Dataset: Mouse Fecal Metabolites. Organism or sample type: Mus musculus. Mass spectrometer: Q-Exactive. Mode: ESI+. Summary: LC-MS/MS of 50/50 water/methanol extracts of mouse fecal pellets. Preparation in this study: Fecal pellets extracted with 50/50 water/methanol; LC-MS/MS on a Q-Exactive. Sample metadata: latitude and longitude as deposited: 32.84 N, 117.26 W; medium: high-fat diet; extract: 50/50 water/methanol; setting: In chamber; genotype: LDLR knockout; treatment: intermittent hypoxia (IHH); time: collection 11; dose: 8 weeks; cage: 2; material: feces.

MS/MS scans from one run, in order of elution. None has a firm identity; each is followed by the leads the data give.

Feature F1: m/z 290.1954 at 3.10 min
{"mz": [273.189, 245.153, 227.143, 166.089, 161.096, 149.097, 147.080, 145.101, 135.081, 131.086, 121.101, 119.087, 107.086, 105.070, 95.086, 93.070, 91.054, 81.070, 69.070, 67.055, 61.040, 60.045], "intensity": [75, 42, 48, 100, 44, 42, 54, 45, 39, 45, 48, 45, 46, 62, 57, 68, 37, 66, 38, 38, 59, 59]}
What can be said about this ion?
Ion formula probably C14H28NO5+. A better scan would help confirm this.

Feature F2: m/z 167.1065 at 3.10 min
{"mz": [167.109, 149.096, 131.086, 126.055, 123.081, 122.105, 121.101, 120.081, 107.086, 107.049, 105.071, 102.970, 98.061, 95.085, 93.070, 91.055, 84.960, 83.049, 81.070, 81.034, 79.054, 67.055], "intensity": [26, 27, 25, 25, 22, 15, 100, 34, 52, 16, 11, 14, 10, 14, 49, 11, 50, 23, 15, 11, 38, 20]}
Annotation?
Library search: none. Formula: undetermined. Neutral losses: H2O to 149.096, 2 H2O to 131.086, CH2O2 to 121.101, C2H4O2 to 107.086. Fragments with one fitting formula: 121.101 C9H13+, 120.081 C8H10N+, 107.086 C8H11+, 93.070 C7H9+, 79.054 C6H7+. Commonly read as 120.081 (phenylalanine immonium), though other structures fit.

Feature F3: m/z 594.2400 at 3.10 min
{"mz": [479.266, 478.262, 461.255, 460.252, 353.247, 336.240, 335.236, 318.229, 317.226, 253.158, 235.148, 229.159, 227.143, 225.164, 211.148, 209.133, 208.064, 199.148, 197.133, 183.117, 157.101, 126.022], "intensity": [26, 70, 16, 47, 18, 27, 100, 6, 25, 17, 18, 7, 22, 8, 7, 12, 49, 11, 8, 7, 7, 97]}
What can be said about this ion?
Likely formula C26H43NO10S2 ([M+H]+, ion C26H44NO10S2+).

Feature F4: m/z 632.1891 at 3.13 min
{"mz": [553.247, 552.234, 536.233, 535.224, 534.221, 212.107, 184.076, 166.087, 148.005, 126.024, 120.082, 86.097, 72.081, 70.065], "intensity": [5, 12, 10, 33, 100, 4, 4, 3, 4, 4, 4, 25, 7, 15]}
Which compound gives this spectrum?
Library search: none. Formula: undetermined. Neutral losses: SO3 to 552.234. Fragments with one fitting formula: 86.097 C5H12N+, 72.081 C4H10N+, 70.065 C4H8N+. Commonly read as 70.065 (proline immonium), though other structures fit.

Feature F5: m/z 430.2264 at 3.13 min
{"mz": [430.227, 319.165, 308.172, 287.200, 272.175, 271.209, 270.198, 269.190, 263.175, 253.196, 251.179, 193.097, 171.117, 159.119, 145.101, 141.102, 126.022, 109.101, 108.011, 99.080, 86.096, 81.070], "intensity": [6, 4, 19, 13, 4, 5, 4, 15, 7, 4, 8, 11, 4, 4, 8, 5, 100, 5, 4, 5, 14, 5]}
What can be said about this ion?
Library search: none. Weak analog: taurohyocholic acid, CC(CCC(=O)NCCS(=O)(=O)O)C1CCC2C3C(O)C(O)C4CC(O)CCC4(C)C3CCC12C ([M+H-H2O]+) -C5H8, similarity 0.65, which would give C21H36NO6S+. Formula: undetermined. Fragments with one fitting formula: 145.101 C11H13+, 86.096 C5H12N+.

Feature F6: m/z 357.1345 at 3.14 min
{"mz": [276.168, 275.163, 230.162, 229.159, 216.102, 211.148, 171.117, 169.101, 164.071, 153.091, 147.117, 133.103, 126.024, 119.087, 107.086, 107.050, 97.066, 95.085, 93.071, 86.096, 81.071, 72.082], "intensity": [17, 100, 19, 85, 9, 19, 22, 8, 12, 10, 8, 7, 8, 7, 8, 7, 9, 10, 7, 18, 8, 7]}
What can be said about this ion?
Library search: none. Formula: undetermined. Fragments with one fitting formula: 171.117 C13H15+, 169.101 C13H13+, 97.066 C6H9O+, 95.085 C7H11+, 86.096 C5H12N+. Commonly read as 86.096 (leucine or isoleucine immonium), though other structures fit.

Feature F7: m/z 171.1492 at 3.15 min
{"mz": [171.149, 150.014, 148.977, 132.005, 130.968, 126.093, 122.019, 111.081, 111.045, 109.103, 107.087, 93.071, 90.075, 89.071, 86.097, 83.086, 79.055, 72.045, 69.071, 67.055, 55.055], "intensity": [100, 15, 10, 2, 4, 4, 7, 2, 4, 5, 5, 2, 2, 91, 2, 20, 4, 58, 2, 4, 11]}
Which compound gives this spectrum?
Peaks explained: 89.071 C3H9N2O+, 83.086 C6H11+, 79.055 C6H7+, 72.045 C3H6NO+, 67.055 C5H7+, 55.055 C4H7+. Tentatively 3-Cyclohexyl-1,1-dimethylurea, CN(C)C(=O)NC1CCCCC1 (C9H18N2O, [M+H]+).
Possible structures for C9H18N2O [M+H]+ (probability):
  3-Cyclohexyl-1,1-dimethylurea, CN(C)C(=O)NC1CCCCC1 62%
  not listed 38%

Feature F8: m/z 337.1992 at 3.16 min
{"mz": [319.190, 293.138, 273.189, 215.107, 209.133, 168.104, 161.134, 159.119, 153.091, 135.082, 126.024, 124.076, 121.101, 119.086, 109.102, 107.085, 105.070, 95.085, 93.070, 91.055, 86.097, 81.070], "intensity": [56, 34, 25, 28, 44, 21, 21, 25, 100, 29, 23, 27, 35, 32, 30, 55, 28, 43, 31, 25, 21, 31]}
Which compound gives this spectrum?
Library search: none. Formula: undetermined. Neutral losses: H2O to 319.190. Fragments with one fitting formula: 121.101 C9H13+, 119.086 C9H11+, 107.085 C8H11+, 95.085 C7H11+, 81.070 C6H9+.
